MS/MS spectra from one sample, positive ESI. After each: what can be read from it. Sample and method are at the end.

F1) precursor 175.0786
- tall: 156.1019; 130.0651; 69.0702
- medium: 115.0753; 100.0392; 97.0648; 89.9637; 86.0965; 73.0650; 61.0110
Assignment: Small ions: 115.0753 C6H11O2+, 97.0648 C6H9O+, 73.0650 C4H9O+, 69.0702 C5H9+. No confident formula. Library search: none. Retention 1.7 min.

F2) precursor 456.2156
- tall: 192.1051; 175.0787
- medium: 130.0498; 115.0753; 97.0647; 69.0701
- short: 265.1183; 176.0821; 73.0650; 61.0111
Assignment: Candidate ion formulas, none certain: C21H34N3O6S+ 0.68. The first would be C21H33N3O6S as [M+H]+. If C21H34N3O6S+: peaks explained: 192.1051 C8H18NO2S+, 175.0787 C8H15O2S+, 130.0498 C5H8NO3+, 115.0753 C6H11O2+, 97.0647 C6H9O+, 69.0701 C5H9+, 61.0111 C2H5S+. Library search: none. Retention 1.7 min.

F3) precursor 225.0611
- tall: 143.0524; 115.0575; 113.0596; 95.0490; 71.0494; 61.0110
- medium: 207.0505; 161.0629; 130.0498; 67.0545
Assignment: C8H17O3S2+; most likely C8H16O3S2 as [M+H]+. No structure assigned. Confidence 0.77. Retention 1.5 min.
Peak formulas, by exact mass: m/z 61.0110 C2H5S+ loss of C6H12O3S; m/z 67.0545 C5H7+ loss of C3H10O3S2; m/z 71.0494 C4H7O+ loss of C4H10O2S2; m/z 95.0490 C6H7O+ loss of C2H10O2S2; m/z 113.0596 C6H9O2+ loss of C2H8OS2; m/z 115.0575 C6H11S+ loss of C2H6O3S; m/z 143.0524 C7H11OS+ loss of CH6O2S; m/z 161.0629 C7H13O2S+ loss of CH4OS; m/z 207.0505 C8H15O2S2+ loss of H2O

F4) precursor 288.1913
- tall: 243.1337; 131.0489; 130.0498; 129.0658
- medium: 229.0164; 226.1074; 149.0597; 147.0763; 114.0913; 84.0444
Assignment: Probably FA 8:1 amide of glutamine, C13H22N2O4, as [M+NH4]+. Confidence 0.79. Retention 1.7 min.
Peak formulas, by exact mass: m/z 84.0444 C4H6NO+; m/z 114.0913 C6H12NO+ loss of C7H14N2O3; m/z 129.0658 C5H9N2O2+ loss of C8H17NO2; m/z 130.0498 C5H8NO3+ loss of C8H18N2O; m/z 131.0489 C9H7O+ loss of C4H19N3O3; m/z 147.0763 C5H11N2O3+ loss of C8H15NO; m/z 149.0597 C9H9O2+ loss of C4H17N3O2; m/z 243.1337 C11H19N2O4+ loss of C2H7N

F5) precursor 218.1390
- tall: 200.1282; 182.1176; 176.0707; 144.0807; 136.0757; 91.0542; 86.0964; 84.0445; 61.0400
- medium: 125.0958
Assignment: Best ion formula, uncertain: C10H20NO4+. Confidence 0.81. Retention 1.7 min.
Peak formulas, by exact mass: m/z 84.0445 C4H6NO+ loss of C6H14O3; m/z 86.0964 C5H12N+ loss of C5H8O4; m/z 91.0542 C7H7+ loss of C3H13NO4; m/z 125.0958 C8H13O+ loss of C2H7NO3; m/z 136.0757 C8H10NO+ loss of C2H10O3; m/z 182.1176 C10H16NO2+ loss of 2 H2O; m/z 200.1282 C10H18NO3+ loss of H2O

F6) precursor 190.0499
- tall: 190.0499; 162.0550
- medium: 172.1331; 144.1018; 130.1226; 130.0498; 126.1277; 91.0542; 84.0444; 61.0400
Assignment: C10H8NO3+; most likely C10H7NO3 as [M+H]+. No structure assigned. Confidence 0.85. Retention 1.6 min.
Structure candidates for C10H7NO3 [M+H]+, most likely first: Kynurenic acid, O=C(O)c1cc(=O)c2ccccc2[nH]1 0.35; 8-hydroxy-2-quinolinecarboxylic acid, O=C(O)c1ccc2cccc(O)c2n1 0.04; none of these 0.61
Peak formulas, by exact mass: m/z 91.0542 C7H7+ loss of C3HNO3; m/z 162.0550 C9H8NO2+ loss of CO; m/z 190.0499 C10H8NO3+ (precursor)

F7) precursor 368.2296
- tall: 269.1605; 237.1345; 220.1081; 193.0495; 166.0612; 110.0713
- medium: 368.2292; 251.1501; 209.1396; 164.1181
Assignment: [M+H]+ of C17H29N5O4; a weak lead is CC(C)CC(NC(=O)C(Cc1cnc[nH]1)NC(=O)C(N)C(C)C)C(=O)O or something close to it. Confidence 0.52. Retention 1.7 min.
Structure candidates for C17H29N5O4 [M+H]+, most likely first: CCC(C)C(NC(=O)C(Cc1cnc[nH]1)NC(=O)C(N)C(C)C)C(=O)O 0.12; CC(C)CC(NC(=O)C(Cc1cnc[nH]1)NC(=O)C(N)C(C)C)C(=O)O 0.12; none of these 0.76
Peak formulas, by exact mass: m/z 110.0713 C5H8N3+; m/z 164.1181 C9H14N3+; m/z 166.0612 C7H8N3O2+; m/z 193.0495 C10H9O4+ loss of C7H21N5; m/z 209.1396 C10H17N4O+ loss of C7H13NO3; m/z 220.1081 C11H14N3O2+ loss of C6H16N2O2; m/z 237.1345 C11H17N4O2+ loss of C6H13NO2; m/z 251.1501 C12H19N4O2+ loss of C5H11NO2; m/z 269.1605 C12H21N4O3+ loss of C5H9NO; m/z 368.2292 C17H30N5O4+ (precursor)

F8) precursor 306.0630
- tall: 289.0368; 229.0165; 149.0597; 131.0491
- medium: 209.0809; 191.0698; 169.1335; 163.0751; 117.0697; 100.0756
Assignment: Best ion formula, uncertain: C11H16NO7S+. Confidence 0.70. Retention 1.7 min.
Structure candidates for C11H12O7S [M+NH4]+, most likely first: O=C1CCC(Cc2ccc(O)c(OS(=O)(=O)O)c2)O1 0.16; O=C1CCC(Cc2ccc(OS(=O)(=O)O)c(O)c2)O1 0.04; none of these 0.80
Peak formulas, by exact mass: m/z 117.0697 C9H9+ loss of C2H7NO7S; m/z 131.0491 C9H7O+ loss of C2H9NO6S; m/z 149.0597 C9H9O2+ loss of C2H7NO5S; m/z 163.0751 C10H11O2+ loss of CH5NO5S; m/z 209.0809 C11H13O4+ loss of H3NO3S; m/z 229.0165 C9H9O5S+ loss of C2H7NO2; m/z 289.0368 C11H13O7S+ loss of NH3

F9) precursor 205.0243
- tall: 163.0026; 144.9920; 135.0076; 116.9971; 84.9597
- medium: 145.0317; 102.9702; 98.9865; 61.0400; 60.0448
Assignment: Probably not a sample metabolite as such: calcium adduct ion, CaC3H9N4O4+. Confidence 0.82. Retention 1.7 min.

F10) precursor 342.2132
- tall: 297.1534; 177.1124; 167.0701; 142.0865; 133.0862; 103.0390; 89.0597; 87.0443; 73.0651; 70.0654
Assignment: Best ion formula, uncertain: C14H32NO8+. A better scan would help confirm this. Confidence 0.74. Retention 1.6 min.
Peak formulas, by exact mass: m/z 73.0651 C4H9O+; m/z 87.0443 C4H7O2+; m/z 89.0597 C4H9O2+; m/z 103.0390 C4H7O3+; m/z 133.0862 C6H13O3+; m/z 167.0701 C9H11O3+ loss of C5H21NO5; m/z 177.1124 C8H17O4+ loss of C6H15NO4; m/z 297.1534 C12H25O8+ loss of C2H7N

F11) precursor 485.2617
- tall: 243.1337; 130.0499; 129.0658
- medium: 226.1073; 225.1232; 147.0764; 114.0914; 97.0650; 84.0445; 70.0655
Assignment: Best ion formula, uncertain: C22H37N4O8+. Likely class: Carboxylic acids and derivatives. Confidence 0.83. Retention 1.8 min.
Peak formulas, by exact mass: m/z 70.0655 C4H8N+; m/z 84.0445 C4H6NO+; m/z 97.0650 C6H9O+; m/z 114.0914 C6H12NO+; m/z 129.0658 C5H9N2O2+; m/z 130.0499 C5H8NO3+; m/z 147.0764 C5H11N2O3+; m/z 225.1232 C11H17N2O3+; m/z 226.1073 C11H16NO4+; m/z 243.1337 C11H19N2O4+

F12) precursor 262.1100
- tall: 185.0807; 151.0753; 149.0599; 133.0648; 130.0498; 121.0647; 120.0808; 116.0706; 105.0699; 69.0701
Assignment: Best ion formula, uncertain: C11H20NO4S+. A better scan would help confirm this. Confidence 0.78. Retention 1.7 min.
Peak formulas, by exact mass: m/z 69.0701 C5H9+ loss of C6H11NO4S; m/z 105.0699 C8H9+ loss of C3H11NO4S; m/z 116.0706 C5H10NO2+ loss of C6H10O2S; m/z 120.0808 C8H10N+ loss of C3H10O4S; m/z 121.0647 C8H9O+ loss of C3H11NO3S; m/z 130.0498 C5H8NO3+ loss of C6H12OS; m/z 133.0648 C9H9O+ loss of C2H11NO3S; m/z 149.0599 C9H9O2+ loss of C2H11NO2S; m/z 151.0753 C9H11O2+ loss of C2H9NO2S; m/z 185.0807 C9H13O4+ loss of C2H7NS

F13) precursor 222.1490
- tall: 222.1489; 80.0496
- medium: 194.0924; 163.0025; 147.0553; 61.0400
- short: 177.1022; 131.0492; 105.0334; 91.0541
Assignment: [M]+ of C13H20NO2, probably 8-pyridin-1-ium-1-yloctanoic acid, O=C(O)CCCCCCC[n+]1ccccc1. Retention 1.6 min.

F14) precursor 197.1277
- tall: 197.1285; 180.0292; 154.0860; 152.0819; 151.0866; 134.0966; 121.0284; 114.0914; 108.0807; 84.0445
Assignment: Best ion formula, uncertain: C10H17N2O2+. Confidence 0.77. Retention 1.7 min.
Peak formulas, by exact mass: m/z 84.0445 C4H6NO+ loss of C6H11NO; m/z 108.0807 C7H10N+ loss of C3H7NO2; m/z 114.0914 C6H12NO+ loss of C4H5NO; m/z 134.0966 C9H12N+ loss of CH5NO2; m/z 151.0866 C8H11N2O+ loss of C2H6O; m/z 154.0860 C8H12NO2+ loss of C2H5N; m/z 197.1285 C10H17N2O2+ (precursor)

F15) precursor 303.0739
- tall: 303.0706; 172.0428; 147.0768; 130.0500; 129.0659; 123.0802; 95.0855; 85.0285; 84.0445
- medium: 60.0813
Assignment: Tentatively Phenylacetylglutamine, NC(=O)CCC(NC(=O)Cc1ccccc1)C(=O)O (C13H16N2O4, [M+K]+). Another ion of the same compound would help confirm this. Confidence 0.61. Retention 1.6 min.
Peak formulas, by exact mass: m/z 60.0813 C3H10N+; m/z 84.0445 C4H6NO+; m/z 85.0285 C4H5O2+; m/z 95.0855 C7H11+; m/z 123.0802 C8H11O+ loss of C5H5KN2O3; m/z 129.0659 C5H9N2O2+ loss of C8H7KO2; m/z 130.0500 C5H8NO3+ loss of C8H8KNO; m/z 147.0768 C5H11N2O3+ loss of C8H5KO; m/z 303.0706 C13H16KN2O4+ (precursor)

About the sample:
Organism or sample type: Homo sapiens
MS platform: Q Exactive
Study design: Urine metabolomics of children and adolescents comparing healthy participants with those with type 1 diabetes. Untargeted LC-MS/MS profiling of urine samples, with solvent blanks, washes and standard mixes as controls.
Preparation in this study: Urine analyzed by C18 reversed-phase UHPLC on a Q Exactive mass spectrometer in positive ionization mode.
Clinical group: type 1 diabetes
Material: urine
Method: C18 RP-UHPLC positive mode, Q Exactive
Data set: SEED Grants - - Urine
Tags: GNPS, Urine, SEED Grants, Metabolomics
Repository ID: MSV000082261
